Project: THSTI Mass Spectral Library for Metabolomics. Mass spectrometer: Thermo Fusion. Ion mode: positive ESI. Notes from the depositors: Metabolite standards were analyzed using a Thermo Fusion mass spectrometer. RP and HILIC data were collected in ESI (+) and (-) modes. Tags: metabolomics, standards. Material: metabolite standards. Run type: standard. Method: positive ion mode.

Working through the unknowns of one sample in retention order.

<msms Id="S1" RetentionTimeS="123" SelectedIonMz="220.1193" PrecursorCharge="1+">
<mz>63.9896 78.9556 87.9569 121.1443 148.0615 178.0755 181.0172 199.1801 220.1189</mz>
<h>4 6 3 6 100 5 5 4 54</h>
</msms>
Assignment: [M+H]+ of C10H13N5O; best candidate, uncertain: Zeatin, CC(=CCNc1nc[nH]c2ncnc1-2)CO.
Annotated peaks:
  148.0615 C6H6N5+ loss of C4H8O
  220.1189 C10H14N5O+ (precursor)
Possible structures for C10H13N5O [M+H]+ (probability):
  Zeatin, CC(=CCNc1nc[nH]c2ncnc1-2)CO, p=61%
  other, p=39%

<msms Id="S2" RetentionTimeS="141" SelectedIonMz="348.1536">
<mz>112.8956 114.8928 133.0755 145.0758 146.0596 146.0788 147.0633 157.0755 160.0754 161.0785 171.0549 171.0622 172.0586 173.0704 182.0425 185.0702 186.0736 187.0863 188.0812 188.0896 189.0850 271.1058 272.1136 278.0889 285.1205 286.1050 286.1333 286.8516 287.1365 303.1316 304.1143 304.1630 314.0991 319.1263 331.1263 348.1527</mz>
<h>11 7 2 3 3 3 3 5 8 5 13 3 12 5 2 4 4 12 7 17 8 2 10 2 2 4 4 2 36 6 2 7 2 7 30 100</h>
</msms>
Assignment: Ion formula probably C15H23N3NaO5+. A better scan would help confirm this.
Annotated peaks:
  133.0755 C8H9N2+
  145.0758 C9H9N2+
  146.0596 C9H8NO+
  157.0755 C10H9N2+
  160.0754 C10H10NO+
  171.0549 C10H7N2O+
  171.0622 C6H12NaO4+
  172.0586 C5H11NNaO4+
  173.0704 C10H9N2O+
  182.0425 C6H9NNaO4+
  185.0702 C11H9N2O+
  186.0736 C6H13NNaO4+
  187.0863 C11H11N2O+
  188.0812 C10H10N3O+
  188.0896 C6H15NNaO4+
  189.0850 C5H14N2NaO4+
  271.1058 C13H16N2NaO3+ loss of C2H7NO2
  272.1136 C13H17N2NaO3+•
  285.1205 C14H18N2NaO3+ loss of CH5NO2
  286.1050 C14H17NNaO4+ loss of CH6N2O
  287.1365 C14H20N2NaO3+ loss of CH3NO2
  303.1316 C14H20N2NaO4+ loss of CH3NO
  304.1143 C14H19NNaO5+ loss of CH4N2
  304.1630 C14H23N3NaO3+ loss of CO2
  319.1263 C14H20N2NaO5+ loss of CH3N
  331.1263 C15H20N2NaO5+ loss of NH3
  348.1527 C15H23N3NaO5+ (precursor)

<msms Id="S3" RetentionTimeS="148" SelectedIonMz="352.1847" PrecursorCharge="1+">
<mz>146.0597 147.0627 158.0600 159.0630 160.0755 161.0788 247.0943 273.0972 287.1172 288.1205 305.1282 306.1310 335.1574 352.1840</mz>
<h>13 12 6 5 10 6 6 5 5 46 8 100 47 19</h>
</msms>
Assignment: Composition C20H23N4O2+; not identified further. What was isolated is the M+1 isotope of that ion.
